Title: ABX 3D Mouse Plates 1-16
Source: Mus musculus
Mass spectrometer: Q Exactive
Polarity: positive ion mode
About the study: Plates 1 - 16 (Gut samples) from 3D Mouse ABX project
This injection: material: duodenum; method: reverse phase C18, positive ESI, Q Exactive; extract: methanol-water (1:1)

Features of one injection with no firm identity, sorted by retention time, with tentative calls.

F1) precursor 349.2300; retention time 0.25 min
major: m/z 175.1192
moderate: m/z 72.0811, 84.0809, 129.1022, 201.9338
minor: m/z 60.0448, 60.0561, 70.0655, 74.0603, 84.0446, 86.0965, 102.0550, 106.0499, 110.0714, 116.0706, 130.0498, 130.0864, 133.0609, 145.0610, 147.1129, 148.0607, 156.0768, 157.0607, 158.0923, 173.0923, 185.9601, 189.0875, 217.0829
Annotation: Best ion formula, uncertain: C12H29N8O4+. Class: Carboxylic acids and derivatives.
Fragment ions: 175.1192: C6H15N4O2+; 173.0923: C7H13N2O3+; 158.0923: C6H12N3O2+; 157.0607: C6H9N2O3+; 156.0768: C6H10N3O2+; 148.0607: C5H10NO4+; 147.1129: C6H15N2O2+; 133.0609: C4H9N2O3+; 130.0864: C6H12NO2+; 130.0498: C5H8NO3+; 116.0706: C5H10NO2+; 110.0714: C5H8N3+; 106.0499: C3H8NO3+; 102.0550: C4H8NO2+; 86.0965: C5H12N+; 84.0809: C5H10N+; 84.0446: C4H6NO+; 74.0603: C3H8NO+; 72.0811: C4H10N+; 70.0655: C4H8N+; 60.0448: C2H6NO+

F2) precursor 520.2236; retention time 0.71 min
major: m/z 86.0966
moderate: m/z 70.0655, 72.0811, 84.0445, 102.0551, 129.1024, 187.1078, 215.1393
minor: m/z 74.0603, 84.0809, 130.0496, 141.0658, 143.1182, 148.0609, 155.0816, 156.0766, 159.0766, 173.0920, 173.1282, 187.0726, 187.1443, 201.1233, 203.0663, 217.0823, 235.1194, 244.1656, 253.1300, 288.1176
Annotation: By mass alone: 173.0920 C7H13N2O3+, 159.0766 C6H11N2O3+, 156.0766 C6H10N3O2+, 155.0816 C7H11N2O2+, 143.1182 C7H15N2O+, 141.0658 C6H9N2O2+, 130.0496 C5H8NO3+, 102.0551 C4H8NO2+, 86.0966 C5H12N+, 84.0809 C5H10N+, 84.0445 C4H6NO+, 74.0603 C3H8NO+, 72.0811 C4H10N+, 70.0655 C4H8N+.

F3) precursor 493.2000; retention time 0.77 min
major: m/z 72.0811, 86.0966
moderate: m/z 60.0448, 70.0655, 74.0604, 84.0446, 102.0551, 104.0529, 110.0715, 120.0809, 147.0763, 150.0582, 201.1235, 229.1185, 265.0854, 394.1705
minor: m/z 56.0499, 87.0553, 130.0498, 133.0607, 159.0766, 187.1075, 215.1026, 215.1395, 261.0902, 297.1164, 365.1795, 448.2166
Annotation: By mass alone: 159.0766 C6H11N2O3+, 147.0763 C5H11N2O3+, 130.0498 C5H8NO3+, 120.0809 C8H10N+, 110.0715 C5H8N3+, 102.0551 C4H8NO2+, 87.0553 C3H7N2O+, 86.0966 C5H12N+, 84.0446 C4H6NO+, 74.0604 C3H8NO+, 72.0811 C4H10N+, 70.0655 C4H8N+, 60.0448 C2H6NO+, 56.0499 C3H6N+. Formula candidates: C24H33N2O7S+ (score 0.46, explains 95%).

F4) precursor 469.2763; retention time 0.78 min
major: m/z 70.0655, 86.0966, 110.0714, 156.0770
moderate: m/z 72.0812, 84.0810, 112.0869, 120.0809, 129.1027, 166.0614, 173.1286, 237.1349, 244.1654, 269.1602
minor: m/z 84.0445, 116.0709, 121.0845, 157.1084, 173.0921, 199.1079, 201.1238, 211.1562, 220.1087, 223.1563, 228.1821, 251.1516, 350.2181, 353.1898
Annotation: Best ion formula, uncertain: C19H38N6NaO6+. Another ion of the same compound would help confirm this.
Fragment ions: 353.1898: C13H26N6NaO4+; 244.1654: C11H22N3O3+; 237.1349: C11H17N4O2+; 228.1821: C10H22N5O+; 223.1563: C11H19N4O+; 220.1087: C11H14N3O2+; 211.1562: C10H19N4O+; 201.1238: C9H17N2O3+; 199.1079: C9H15N2O3+; 173.1286: C8H17N2O2+; 173.0921: C7H13N2O3+; 166.0614: C7H8N3O2+; 157.1084: C6H13N4O+; 156.0770: C6H10N3O2+; 120.0809: C8H10N+; 116.0709: C5H10NO2+; 112.0869: C5H10N3+; 110.0714: C5H8N3+; 86.0966: C5H12N+; 84.0810: C5H10N+; 72.0812: C4H10N+; 70.0655: C4H8N+

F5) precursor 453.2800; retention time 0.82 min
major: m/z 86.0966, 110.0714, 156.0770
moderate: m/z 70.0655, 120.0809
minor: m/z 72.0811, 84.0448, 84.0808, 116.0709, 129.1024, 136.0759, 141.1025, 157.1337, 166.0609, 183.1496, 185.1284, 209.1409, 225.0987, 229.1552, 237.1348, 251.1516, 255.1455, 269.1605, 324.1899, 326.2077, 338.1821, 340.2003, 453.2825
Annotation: By mass alone: 157.1337 C8H17N2O+, 156.0770 C6H10N3O2+, 136.0759 C8H10NO+, 120.0809 C8H10N+, 116.0709 C5H10NO2+, 110.0714 C5H8N3+, 86.0966 C5H12N+, 84.0808 C5H10N+, 72.0811 C4H10N+, 70.0655 C4H8N+.

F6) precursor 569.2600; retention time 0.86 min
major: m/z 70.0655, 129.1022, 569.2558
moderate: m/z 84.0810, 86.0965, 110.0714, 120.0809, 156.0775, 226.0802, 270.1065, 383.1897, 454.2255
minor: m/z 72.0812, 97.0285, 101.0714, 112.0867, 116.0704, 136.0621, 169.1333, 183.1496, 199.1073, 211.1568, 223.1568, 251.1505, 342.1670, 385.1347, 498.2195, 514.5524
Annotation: By mass alone: 136.0621 C5H6N5+, 120.0809 C8H10N+, 116.0704 C5H10NO2+, 112.0867 C5H10N3+, 110.0714 C5H8N3+, 101.0714 C4H9N2O+, 97.0285 C5H5O2+, 86.0965 C5H12N+, 84.0810 C5H10N+, 72.0812 C4H10N+, 70.0655 C4H8N+.

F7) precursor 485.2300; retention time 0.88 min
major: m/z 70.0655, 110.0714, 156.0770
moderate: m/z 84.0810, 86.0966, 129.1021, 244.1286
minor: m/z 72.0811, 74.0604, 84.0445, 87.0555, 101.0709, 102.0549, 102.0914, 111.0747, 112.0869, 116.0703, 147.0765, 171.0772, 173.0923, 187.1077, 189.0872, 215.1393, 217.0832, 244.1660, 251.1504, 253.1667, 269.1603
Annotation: By mass alone: 156.0770 C6H10N3O2+, 147.0765 C5H11N2O3+, 112.0869 C5H10N3+, 110.0714 C5H8N3+, 86.0966 C5H12N+, 84.0810 C5H10N+, 84.0445 C4H6NO+, 72.0811 C4H10N+, 70.0655 C4H8N+.

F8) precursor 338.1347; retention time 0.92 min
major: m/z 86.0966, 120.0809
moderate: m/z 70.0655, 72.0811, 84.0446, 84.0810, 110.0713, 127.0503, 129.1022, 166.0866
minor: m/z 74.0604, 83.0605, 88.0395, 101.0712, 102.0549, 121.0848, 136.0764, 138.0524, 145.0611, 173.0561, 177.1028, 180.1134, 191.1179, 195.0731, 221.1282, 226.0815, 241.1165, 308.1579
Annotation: [M+H]+ of C15H19N3O6; probably Gly-Asp-Phe, NCC(=O)NC(CC(=O)O)C(=O)NC(Cc1ccccc1)C(=O)O or a near isomer. Class: Carboxylic acids and derivatives.
Structure candidates for C15H19N3O6 [M+H]+, most likely first: Gly-Asp-Phe, NCC(=O)NC(CC(=O)O)C(=O)NC(Cc1ccccc1)C(=O)O (0.72); other (0.28)
Fragment ions: 221.1282: C12H17N2O2+; 191.1179: C11H15N2O+; 180.1134: C9H14N3O+; 177.1028: C10H13N2O+; 173.0561: C6H9N2O4+; 166.0866: C9H12NO2+; 145.0611: C5H9N2O3+; 136.0764: C8H10NO+; 127.0503: C5H7N2O2+; 120.0809: C8H10N+; 110.0713: C5H8N3+; 101.0712: C4H9N2O+; 88.0395: C3H6NO2+; 86.0966: C5H12N+; 84.0810: C5H10N+; 84.0446: C4H6NO+; 72.0811: C4H10N+; 70.0655: C4H8N+

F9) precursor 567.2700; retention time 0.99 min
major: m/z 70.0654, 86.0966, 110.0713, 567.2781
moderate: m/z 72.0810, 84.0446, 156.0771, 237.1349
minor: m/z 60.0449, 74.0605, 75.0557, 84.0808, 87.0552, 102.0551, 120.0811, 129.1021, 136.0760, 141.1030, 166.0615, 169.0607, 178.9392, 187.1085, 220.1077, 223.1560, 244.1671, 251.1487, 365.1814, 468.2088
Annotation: By mass alone: 169.0607 C7H9N2O3+, 141.1030 C7H13N2O+, 136.0760 C8H10NO+, 120.0811 C8H10N+, 110.0713 C5H8N3+, 102.0551 C4H8NO2+, 87.0552 C3H7N2O+, 86.0966 C5H12N+, 84.0808 C5H10N+, 84.0446 C4H6NO+, 75.0557 C2H7N2O+, 74.0605 C3H8NO+, 72.0810 C4H10N+, 70.0654 C4H8N+, 60.0449 C2H6NO+.

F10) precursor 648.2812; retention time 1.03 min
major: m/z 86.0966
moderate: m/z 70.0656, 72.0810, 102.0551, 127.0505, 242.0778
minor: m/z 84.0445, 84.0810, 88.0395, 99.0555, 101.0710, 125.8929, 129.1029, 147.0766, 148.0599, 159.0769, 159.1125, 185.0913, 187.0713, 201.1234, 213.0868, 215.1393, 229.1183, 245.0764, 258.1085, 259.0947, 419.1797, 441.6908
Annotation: By mass alone: 159.0769 C6H11N2O3+, 147.0766 C5H11N2O3+, 127.0505 C5H7N2O2+, 102.0551 C4H8NO2+, 101.0710 C4H9N2O+, 99.0555 C4H7N2O+, 88.0395 C3H6NO2+, 86.0966 C5H12N+, 84.0810 C5H10N+, 84.0445 C4H6NO+, 72.0810 C4H10N+, 70.0656 C4H8N+.

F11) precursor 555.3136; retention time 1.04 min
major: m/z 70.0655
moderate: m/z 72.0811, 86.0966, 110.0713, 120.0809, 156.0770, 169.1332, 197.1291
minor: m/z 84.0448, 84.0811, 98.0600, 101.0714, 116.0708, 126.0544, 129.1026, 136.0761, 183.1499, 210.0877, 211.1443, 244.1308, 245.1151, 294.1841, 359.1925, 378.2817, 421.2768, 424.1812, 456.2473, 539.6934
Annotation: Best ion formula, uncertain: C25H43N6O8+.
Fragment ions: 424.1812: C18H26N5O7+; 421.2768: C17H37N6O6+; 359.1925: C15H27N4O6+; 245.1151: C11H13N6O+; 211.1443: C11H19N2O2+; 210.0877: C9H12N3O3+; 197.1291: C10H17N2O2+; 183.1499: C10H19N2O+; 169.1332: C9H17N2O+; 156.0770: C6H10N3O2+; 136.0761: C8H10NO+; 126.0544: C6H8NO2+; 120.0809: C8H10N+; 116.0708: C5H10NO2+; 110.0713: C5H8N3+; 101.0714: C4H9N2O+; 98.0600: C5H8NO+; 86.0966: C5H12N+; 84.0811: C5H10N+; 84.0448: C4H6NO+; 72.0811: C4H10N+; 70.0655: C4H8N+

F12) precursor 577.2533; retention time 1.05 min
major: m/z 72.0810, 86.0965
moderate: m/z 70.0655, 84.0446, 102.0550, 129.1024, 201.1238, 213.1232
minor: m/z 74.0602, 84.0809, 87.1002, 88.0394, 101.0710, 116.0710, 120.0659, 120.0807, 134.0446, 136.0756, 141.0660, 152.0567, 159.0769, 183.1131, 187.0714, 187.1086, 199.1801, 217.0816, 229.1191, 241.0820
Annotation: By mass alone: 159.0769 C6H11N2O3+, 141.0660 C6H9N2O2+, 120.0807 C8H10N+, 120.0659 C4H10NO3+, 116.0710 C5H10NO2+, 102.0550 C4H8NO2+, 101.0710 C4H9N2O+, 88.0394 C3H6NO2+, 86.0965 C5H12N+, 84.0809 C5H10N+, 84.0446 C4H6NO+, 74.0602 C3H8NO+, 72.0810 C4H10N+, 70.0655 C4H8N+.

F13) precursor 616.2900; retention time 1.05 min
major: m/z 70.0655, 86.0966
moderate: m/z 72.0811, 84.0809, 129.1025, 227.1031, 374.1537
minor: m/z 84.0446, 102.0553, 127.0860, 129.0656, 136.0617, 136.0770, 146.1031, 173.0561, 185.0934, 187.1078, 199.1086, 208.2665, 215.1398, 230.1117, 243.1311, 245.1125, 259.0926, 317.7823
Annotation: By mass alone: 173.0561 C6H9N2O4+, 136.0617 C5H6N5+, 129.0656 C5H9N2O2+, 102.0553 C4H8NO2+, 86.0966 C5H12N+, 84.0809 C5H10N+, 84.0446 C4H6NO+, 72.0811 C4H10N+, 70.0655 C4H8N+.

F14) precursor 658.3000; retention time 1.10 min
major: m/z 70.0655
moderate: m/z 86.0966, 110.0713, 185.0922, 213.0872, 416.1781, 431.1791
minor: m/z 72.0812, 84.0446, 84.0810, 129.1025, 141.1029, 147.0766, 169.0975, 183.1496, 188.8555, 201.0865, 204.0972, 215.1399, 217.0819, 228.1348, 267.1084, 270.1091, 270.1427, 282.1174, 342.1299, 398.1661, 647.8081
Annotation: Tentatively CC(C)CC(NC(=O)C(N)CCC(=O)O)C(=O)N1CCCC1C(=O)NC(CC(=O)O)C(=O)NCC(=O)NC(CCC(N)=O)C(=O)O or a related isomer (C27H43N7O12, [M+H]+). Class: Polypeptides.
Structure candidates for C27H43N7O12 [M+H]+, most likely first: CC(C)CC(NC(=O)C(N)CCC(=O)O)C(=O)N1CCCC1C(=O)NC(CC(=O)O)C(=O)NCC(=O)NC(CCC(N)=O)C(=O)O (0.38); CCC(C)C(NC(=O)C(N)CCC(=O)O)C(=O)N1CCCC1C(=O)NC(CC(=O)O)C(=O)NCC(=O)NC(CCC(N)=O)C(=O)O (in silico) (0.07); other (0.55)
Fragment ions: 215.1399: C10H19N2O3+; 213.0872: C9H13N2O4+; 201.0865: C8H13N2O4+; 185.0922: C8H13N2O3+; 169.0975: C8H13N2O2+; 147.0766: C5H11N2O3+; 141.1029: C7H13N2O+; 110.0713: C5H8N3+; 86.0966: C5H12N+; 84.0810: C5H10N+; 84.0446: C4H6NO+; 72.0812: C4H10N+; 70.0655: C4H8N+

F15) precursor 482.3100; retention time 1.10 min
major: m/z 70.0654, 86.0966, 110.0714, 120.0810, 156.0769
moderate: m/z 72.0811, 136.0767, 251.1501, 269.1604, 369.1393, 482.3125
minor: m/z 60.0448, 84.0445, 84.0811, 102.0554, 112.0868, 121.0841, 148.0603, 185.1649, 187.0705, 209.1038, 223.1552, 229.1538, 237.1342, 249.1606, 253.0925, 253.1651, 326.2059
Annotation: By mass alone: 156.0769 C6H10N3O2+, 120.0810 C8H10N+, 112.0868 C5H10N3+, 110.0714 C5H8N3+, 102.0554 C4H8NO2+, 86.0966 C5H12N+, 84.0811 C5H10N+, 84.0445 C4H6NO+, 72.0811 C4H10N+, 70.0654 C4H8N+, 60.0448 C2H6NO+.

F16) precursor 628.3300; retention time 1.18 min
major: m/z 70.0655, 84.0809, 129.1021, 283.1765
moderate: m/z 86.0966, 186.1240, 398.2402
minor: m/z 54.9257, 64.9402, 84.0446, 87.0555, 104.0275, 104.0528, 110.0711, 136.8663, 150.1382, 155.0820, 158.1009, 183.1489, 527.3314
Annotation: By mass alone: 155.0820 C7H11N2O2+, 110.0711 C5H8N3+, 87.0555 C3H7N2O+, 86.0966 C5H12N+, 84.0809 C5H10N+, 84.0446 C4H6NO+, 70.0655 C4H8N+.

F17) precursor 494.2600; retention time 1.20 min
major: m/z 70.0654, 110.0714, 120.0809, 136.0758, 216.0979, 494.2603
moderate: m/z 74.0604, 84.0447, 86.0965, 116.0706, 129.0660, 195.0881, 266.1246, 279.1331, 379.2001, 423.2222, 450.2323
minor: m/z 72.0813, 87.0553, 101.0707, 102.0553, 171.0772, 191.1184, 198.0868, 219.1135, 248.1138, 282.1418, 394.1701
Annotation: C21H37N5NaO7+; most likely C21H37N5O7 as [M+Na]+. No structure assigned. Another ion of the same compound would help confirm this.
Fragment ions: 494.2603: precursor; 450.2323: C19H33N5NaO6+; 394.1701: C15H25N5NaO6+; 219.1135: C12H15N2O2+; 216.0979: C8H14N3O4+; 198.0868: C8H12N3O3+; 195.0881: C8H11N4O2+; 191.1184: C11H15N2O+; 171.0772: C7H11N2O3+; 136.0758: C8H10NO+; 129.0660: C5H9N2O2+; 120.0809: C8H10N+; 116.0706: C5H10NO2+; 110.0714: C5H8N3+; 102.0553: C4H8NO2+; 101.0707: C4H9N2O+; 87.0553: C3H7N2O+; 86.0965: C5H12N+; 84.0447: C4H6NO+; 74.0604: C3H8NO+; 72.0813: C4H10N+; 70.0654: C4H8N+

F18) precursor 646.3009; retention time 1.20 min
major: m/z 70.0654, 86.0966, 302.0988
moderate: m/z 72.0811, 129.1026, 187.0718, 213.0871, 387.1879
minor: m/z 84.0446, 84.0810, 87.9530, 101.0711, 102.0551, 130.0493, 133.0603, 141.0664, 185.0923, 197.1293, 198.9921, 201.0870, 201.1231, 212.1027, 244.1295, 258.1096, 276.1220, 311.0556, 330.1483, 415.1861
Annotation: By mass alone: 141.0664 C6H9N2O2+, 130.0493 C5H8NO3+, 102.0551 C4H8NO2+, 101.0711 C4H9N2O+, 86.0966 C5H12N+, 84.0810 C5H10N+, 84.0446 C4H6NO+, 72.0811 C4H10N+, 70.0654 C4H8N+.

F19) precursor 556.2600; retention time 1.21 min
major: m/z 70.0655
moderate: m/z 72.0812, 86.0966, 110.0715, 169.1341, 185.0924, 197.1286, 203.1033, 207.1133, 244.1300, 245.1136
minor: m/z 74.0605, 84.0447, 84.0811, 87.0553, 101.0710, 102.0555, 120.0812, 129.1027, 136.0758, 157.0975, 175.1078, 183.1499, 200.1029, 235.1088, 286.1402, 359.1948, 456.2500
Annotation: C24H38N5O10+; most likely C24H37N5O10 as [M+H]+. No structure assigned. This scan alone may not settle the call.
Structure candidates for C24H37N5O10 [M+H]+, most likely first: CC(O)C(NC(=O)C(NC(=O)C(NC(=O)C(Cc1ccccc1)NC(=O)C(N)CO)C(C)O)C(C)O)C(=O)O (0.41); CC(NC(=O)C(N)Cc1ccc(O)cc1)C(=O)NC(C(=O)NC(C(=O)NC(C(=O)O)C(C)O)C(C)O)C(C)O (in silico) (0.03); other (0.56)
Fragment ions: 286.1402: C12H20N3O5+; 245.1136: C10H17N2O5+; 244.1300: C10H18N3O4+; 235.1088: C12H15N2O3+; 207.1133: C11H15N2O2+; 203.1033: C8H15N2O4+; 200.1029: C8H14N3O3+; 197.1286: C10H17N2O2+; 185.0924: C8H13N2O3+; 183.1499: C10H19N2O+; 175.1078: C7H15N2O3+; 169.1341: C9H17N2O+; 157.0975: C7H13N2O2+; 136.0758: C8H10NO+; 120.0812: C8H10N+; 110.0715: C5H8N3+; 102.0555: C4H8NO2+; 101.0710: C4H9N2O+; 87.0553: C3H7N2O+; 86.0966: C5H12N+; 84.0811: C5H10N+; 84.0447: C4H6NO+; 74.0605: C3H8NO+; 72.0812: C4H10N+; 70.0655: C4H8N+
